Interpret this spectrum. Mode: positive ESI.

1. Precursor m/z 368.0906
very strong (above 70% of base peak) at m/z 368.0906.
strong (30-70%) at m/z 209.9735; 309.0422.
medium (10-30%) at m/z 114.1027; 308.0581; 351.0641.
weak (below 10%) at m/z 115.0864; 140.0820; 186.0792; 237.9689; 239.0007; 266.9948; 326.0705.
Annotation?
Best ion formula, uncertain: C15H21BrN5O+. The selected precursor is its M+2 isotope peak. RT 319 s.

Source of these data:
Study organism: Coral
MS platform: Q Exactive
Project: Coral Organelles
Accession: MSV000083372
